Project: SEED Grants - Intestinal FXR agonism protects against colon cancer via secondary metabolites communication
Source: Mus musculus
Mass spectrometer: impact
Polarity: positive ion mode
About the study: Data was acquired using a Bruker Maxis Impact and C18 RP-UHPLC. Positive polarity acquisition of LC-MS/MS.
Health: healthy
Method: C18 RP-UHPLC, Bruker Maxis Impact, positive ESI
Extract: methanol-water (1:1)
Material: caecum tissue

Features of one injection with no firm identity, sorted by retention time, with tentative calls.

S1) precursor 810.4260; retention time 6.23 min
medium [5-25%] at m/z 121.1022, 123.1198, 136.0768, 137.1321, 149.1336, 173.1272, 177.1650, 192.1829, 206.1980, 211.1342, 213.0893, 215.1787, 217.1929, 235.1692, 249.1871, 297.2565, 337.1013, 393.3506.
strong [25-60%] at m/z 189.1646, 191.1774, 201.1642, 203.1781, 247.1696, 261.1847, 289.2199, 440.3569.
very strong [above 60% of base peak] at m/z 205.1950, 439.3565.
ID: Ion formula probably C41H64NO15+. (p = 0.62).
Candidates for C41H60O15 [M+NH4]+, with the chance of each: Betavulgaroside II, CC1(C)CCC2(C(=O)O)CCC3(C)C(=CCC4C5(C)CCC(OC6OC(C(=O)O)C7OC(O)(C(=O)O)C(OCC(=O)O)OC7C6O)C(C)(C)C5CCC43C)C2C1 19% | CC1(C)CCC2(C(=O)OC3OC(C(=O)O)C(O)C(O)C3O)CCC3(C)C(=CCC4C5(C)CCC(OC6OC(C(=O)O)C(=O)OC6O)C(C)(C)C5CCC43C)C2C1 (in silico) 3% | something else 78%
Fragment ions: 137.1321: C10H17+ | 189.1646: C14H21+ | 201.1642: C15H21+ | 205.1950: C15H25+ | 215.1787: C16H23+ | 235.1692: C15H23O2+ | 247.1696: C16H23O2+ | 261.1847: C17H25O2+ | 393.3506: C29H45+ | 439.3565: C30H47O2+

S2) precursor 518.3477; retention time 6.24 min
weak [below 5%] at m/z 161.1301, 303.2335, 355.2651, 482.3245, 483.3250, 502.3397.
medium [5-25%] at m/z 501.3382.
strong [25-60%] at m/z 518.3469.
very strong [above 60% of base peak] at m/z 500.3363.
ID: Ion formula probably C30H48NO6+. (p = 0.51).
Fragment ions: 500.3363: C30H46NO5+ | 518.3469: precursor

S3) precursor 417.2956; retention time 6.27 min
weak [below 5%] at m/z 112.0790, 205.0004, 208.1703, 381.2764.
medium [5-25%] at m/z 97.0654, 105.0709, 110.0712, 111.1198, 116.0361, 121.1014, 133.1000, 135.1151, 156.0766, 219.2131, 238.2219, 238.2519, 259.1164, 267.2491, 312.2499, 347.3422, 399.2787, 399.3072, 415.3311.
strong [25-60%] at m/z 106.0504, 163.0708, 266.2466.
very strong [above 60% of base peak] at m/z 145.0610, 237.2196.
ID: Likely formula C21H40N2O6 ([M+H]+, ion C21H41N2O6+). This scan alone may not settle the call. (p = 0.81).
Candidates for C21H40N2O6 [M+H]+, with the chance of each: CCCCCCCCCCCCCC(O)CC(=O)NCC(=O)NC(CO)C(=O)O (in silico) 12% | CC(C)CCCCCCCCCCC(O)CC(=O)NCC(=O)NC(CO)C(=O)O (in silico) 5% | something else 83%
Fragment ions: 97.0654: C6H9O+ | 105.0709: C8H9+ | 106.0504: C3H8NO3+ | 116.0361: C7H4N2+• | 121.1014: C9H13+ | 145.0610: C5H9N2O3+ | 163.0708: C5H11N2O4+ | 208.1703: C13H22NO+ | 381.2764: C21H37N2O4+

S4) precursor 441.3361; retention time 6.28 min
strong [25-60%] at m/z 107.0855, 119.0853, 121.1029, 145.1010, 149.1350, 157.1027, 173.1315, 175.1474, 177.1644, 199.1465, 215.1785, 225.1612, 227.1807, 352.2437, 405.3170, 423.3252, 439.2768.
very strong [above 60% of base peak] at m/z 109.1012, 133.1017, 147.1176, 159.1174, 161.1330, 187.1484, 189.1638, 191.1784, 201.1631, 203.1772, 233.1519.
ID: Ion formula C29H45O3+; adduct and structure open. (p = 1.00).
Fragment ions: 107.0855: C8H11+ | 109.1012: C8H13+ | 119.0853: C9H11+ | 133.1017: C10H13+ | 145.1010: C11H13+ | 147.1176: C11H15+ | 159.1174: C12H15+ | 161.1330: C12H17+ | 175.1474: C13H19+ | 177.1644: C13H21+ | 187.1484: C14H19+ | 189.1638: C14H21+ | 201.1631: C15H21+ | 215.1785: C16H23+ | 423.3252: C29H43O2+

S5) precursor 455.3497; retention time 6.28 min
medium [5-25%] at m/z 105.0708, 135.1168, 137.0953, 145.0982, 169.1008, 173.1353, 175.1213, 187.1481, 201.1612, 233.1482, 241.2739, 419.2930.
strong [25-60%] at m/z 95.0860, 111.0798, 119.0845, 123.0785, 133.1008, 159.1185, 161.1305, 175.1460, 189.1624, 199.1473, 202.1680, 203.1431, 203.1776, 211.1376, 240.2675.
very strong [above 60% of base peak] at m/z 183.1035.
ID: Ion formula C30H47O3+; adduct and structure open. This scan alone may not settle the call. Some main peaks are unassigned, so the spectrum may be mixed.

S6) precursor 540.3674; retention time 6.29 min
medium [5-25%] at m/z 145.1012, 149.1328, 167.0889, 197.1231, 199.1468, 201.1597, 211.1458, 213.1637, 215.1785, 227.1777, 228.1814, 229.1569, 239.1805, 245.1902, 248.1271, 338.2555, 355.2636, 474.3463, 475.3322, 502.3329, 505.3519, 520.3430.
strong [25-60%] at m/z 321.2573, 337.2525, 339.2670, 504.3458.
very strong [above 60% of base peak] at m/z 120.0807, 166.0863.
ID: Tentatively Phe-DCA, CC(CCC(=O)NC(Cc1ccccc1)C(=O)O)C1CCC2C3CCC4CC(O)CCC4(C)C3CC(O)C12C (C33H49NO5, [M+H]+). Class: Steroids and steroid derivatives. (p = 0.70).
Candidates for C33H49NO5 [M+H]+, with the chance of each: Phe-DCA, CC(CCC(=O)NC(Cc1ccccc1)C(=O)O)C1CCC2C3CCC4CC(O)CCC4(C)C3CC(O)C12C 70% | Phenylalanine conjugated chenodeoxycholic acid, CC(CCC(=O)NC(Cc1ccccc1)C(=O)O)C1CCC2C3C(O)CC4CC(O)CCC4(C)C3CCC12C 4% | something else 26%
Fragment ions: 120.0807: C8H10N+ | 145.1012: C11H13+ | 149.1328: C11H17+ | 166.0863: C9H12NO2+ | 213.1637: C16H21+ | 215.1785: C16H23+ | 239.1805: C18H23+ | 245.1902: C17H25O+ | 321.2573: C24H33+ | 337.2525: C24H33O+ | 339.2670: C24H35O+ | 355.2636: C24H35O2+ | 504.3458: C33H46NO3+

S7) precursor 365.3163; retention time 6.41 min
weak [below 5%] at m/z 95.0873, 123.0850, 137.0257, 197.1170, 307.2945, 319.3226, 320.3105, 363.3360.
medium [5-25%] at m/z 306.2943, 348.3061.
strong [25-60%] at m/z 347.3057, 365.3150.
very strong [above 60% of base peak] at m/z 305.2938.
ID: Likely formula C22H40N2O2 ([M+H]+, ion C22H41N2O2+).

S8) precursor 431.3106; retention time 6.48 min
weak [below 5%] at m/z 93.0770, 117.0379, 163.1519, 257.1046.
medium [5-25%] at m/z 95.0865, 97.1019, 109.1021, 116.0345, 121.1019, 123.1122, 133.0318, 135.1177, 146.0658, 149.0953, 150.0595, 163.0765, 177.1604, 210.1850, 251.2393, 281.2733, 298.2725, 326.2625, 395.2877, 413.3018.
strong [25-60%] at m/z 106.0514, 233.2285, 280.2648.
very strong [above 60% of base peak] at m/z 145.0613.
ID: Ion formula C22H43N2O6+; adduct and structure open. This scan alone may not settle the call.

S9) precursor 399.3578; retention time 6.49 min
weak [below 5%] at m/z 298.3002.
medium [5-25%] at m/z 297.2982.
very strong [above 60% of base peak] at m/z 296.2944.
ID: Likely pendecamaine, CCCCCCCCCCCCCCCC(=O)NCCC[N+](C)(C)CC(=O)[O-] or a close isomer (C23H46N2O3, [M+H]+). Class: Carboxylic acids and derivatives. (p = 0.80).
Candidates for C23H46N2O3 [M+H]+, with the chance of each: pendecamaine, CCCCCCCCCCCCCCCC(=O)NCCC[N+](C)(C)CC(=O)[O-] 80% | something else 20%
Fragment ions: 296.2944: C19H38NO+

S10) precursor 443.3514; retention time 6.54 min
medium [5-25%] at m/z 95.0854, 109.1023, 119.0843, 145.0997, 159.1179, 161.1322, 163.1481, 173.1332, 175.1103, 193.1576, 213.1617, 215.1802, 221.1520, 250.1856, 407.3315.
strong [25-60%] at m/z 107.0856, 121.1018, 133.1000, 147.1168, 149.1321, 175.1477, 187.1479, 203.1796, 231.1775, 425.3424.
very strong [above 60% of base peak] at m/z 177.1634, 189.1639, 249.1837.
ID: Likely formula C29H46O3 ([M+H]+, ion C29H47O3+). (p = 0.88).
Fragment ions: 95.0854: C7H11+ | 107.0856: C8H11+ | 121.1018: C9H13+ | 147.1168: C11H15+ | 149.1321: C11H17+ | 159.1179: C12H15+ | 161.1322: C12H17+ | 163.1481: C12H19+ | 173.1332: C13H17+ | 175.1477: C13H19+ | 177.1634: C13H21+ | 187.1479: C14H19+ | 189.1639: C14H21+ | 203.1796: C15H23+ | 215.1802: C16H23+ | 407.3315: C29H43O+ | 425.3424: C29H45O2+

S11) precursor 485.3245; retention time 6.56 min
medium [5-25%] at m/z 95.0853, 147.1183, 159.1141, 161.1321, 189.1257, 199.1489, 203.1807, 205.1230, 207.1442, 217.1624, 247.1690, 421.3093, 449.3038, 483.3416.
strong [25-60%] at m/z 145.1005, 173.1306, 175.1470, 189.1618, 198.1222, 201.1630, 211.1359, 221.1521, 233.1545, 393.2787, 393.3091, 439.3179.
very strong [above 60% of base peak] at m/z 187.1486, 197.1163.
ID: Ion formula probably C30H45O5+. Class: Prenol lipids. (p = 0.84).
Fragment ions: 95.0853: C7H11+ | 145.1005: C11H13+ | 161.1321: C12H17+ | 187.1486: C14H19+ | 197.1163: C11H17O3+ | 199.1489: C15H19+ | 201.1630: C15H21+ | 205.1230: C13H17O2+ | 233.1545: C15H21O2+ | 247.1690: C16H23O2+ | 393.2787: C27H37O2+ | 421.3093: C29H41O2+ | 449.3038: C30H41O3+

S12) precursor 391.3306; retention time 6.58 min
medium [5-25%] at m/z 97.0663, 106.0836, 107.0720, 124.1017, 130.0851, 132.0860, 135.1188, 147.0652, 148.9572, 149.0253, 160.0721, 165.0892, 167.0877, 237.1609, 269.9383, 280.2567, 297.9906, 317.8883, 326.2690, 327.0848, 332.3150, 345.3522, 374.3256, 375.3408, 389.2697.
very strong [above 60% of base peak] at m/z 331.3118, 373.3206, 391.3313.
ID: Ion formula probably C24H43N2O2+. This scan alone may not settle the call. (p = 0.88).
Fragment ions: 331.3118: C22H39N2+ | 373.3206: C24H41N2O+ | 391.3313: precursor

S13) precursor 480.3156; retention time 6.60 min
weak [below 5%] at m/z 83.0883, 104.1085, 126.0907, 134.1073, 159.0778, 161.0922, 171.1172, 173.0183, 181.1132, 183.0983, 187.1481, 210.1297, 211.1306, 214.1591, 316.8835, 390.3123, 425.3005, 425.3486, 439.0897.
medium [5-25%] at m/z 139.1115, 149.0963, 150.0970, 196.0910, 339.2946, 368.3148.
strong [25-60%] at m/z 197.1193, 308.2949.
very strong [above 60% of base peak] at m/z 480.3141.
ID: Low-mass fragments fit 171.1172 C13H15+, 161.0922 C6H13N2O3+, 149.0963 C10H13O+, 139.1115 C9H15O+.

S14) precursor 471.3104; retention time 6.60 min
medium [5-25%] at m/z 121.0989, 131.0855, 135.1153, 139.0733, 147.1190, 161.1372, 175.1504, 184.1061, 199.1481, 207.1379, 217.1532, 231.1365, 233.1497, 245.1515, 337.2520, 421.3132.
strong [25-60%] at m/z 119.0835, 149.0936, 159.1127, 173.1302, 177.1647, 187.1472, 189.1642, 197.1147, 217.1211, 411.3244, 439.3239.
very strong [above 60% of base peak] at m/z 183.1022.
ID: Ion formula probably C29H43O5+.

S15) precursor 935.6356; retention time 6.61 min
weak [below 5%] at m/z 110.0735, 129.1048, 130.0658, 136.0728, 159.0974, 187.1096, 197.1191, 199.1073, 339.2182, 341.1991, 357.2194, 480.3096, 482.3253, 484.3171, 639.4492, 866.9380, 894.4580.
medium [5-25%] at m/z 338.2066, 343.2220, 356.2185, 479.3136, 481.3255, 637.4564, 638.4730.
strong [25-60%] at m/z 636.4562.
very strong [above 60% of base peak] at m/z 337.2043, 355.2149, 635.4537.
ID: Ion formula probably C58H88NaO8+. This ion alone may not settle the call.

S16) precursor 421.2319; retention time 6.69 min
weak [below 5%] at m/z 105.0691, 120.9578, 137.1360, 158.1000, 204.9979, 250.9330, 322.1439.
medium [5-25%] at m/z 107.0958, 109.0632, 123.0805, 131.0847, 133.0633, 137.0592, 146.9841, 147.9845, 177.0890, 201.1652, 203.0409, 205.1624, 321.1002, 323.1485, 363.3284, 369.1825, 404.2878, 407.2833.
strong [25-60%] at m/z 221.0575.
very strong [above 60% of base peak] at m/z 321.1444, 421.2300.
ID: Low-mass fragments fit 123.0805 C8H11O+. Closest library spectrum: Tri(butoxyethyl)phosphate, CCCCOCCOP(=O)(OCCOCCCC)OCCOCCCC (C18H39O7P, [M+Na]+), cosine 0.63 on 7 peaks; too weak to name it.

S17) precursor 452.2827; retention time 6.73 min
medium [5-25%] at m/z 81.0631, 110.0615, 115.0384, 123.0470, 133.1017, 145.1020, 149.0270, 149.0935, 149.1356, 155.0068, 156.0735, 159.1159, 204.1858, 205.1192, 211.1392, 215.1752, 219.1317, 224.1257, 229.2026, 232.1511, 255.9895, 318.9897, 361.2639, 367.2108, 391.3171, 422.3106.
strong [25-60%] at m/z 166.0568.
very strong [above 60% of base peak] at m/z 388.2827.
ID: Ion formula probably C25H42NO4S+.

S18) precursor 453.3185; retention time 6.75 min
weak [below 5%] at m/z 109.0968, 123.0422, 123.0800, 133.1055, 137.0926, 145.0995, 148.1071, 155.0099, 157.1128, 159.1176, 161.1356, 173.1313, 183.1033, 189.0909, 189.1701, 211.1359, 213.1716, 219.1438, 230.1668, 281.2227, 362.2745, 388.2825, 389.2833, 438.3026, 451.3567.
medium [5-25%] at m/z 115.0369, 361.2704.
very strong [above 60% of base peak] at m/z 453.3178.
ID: Ion formula probably C24H46NaO6+. (p = 0.66).
Candidates for C24H46O6 [M+Na]+, with the chance of each: Sorbitan stearate, CCCCCCCCCCCCCCCCCC(=O)OCC(O)C1OCC(O)C1O 28% | CCCCC(CC)C(=O)OOC(C)(C)CCC(C)(C)OOC(=O)C(CC)CCCC 6% | something else 66%
Fragment ions: 115.0369: C3H8NaO3+ | 123.0422: C5H8NaO2+ | 123.0800: C8H11O+ | 159.1176: C12H15+ | 189.0909: C12H13O2+ | 361.2704: C21H38NaO3+ | 453.3178: precursor

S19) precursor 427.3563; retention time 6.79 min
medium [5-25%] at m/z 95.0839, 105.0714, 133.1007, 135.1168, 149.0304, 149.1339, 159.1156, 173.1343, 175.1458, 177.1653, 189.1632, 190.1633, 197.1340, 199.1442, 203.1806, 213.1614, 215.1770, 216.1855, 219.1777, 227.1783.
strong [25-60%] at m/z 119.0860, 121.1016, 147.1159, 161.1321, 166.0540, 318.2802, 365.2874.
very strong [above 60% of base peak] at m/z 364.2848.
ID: Ion formula C29H47O2+; adduct and structure open. This scan alone may not settle the call.
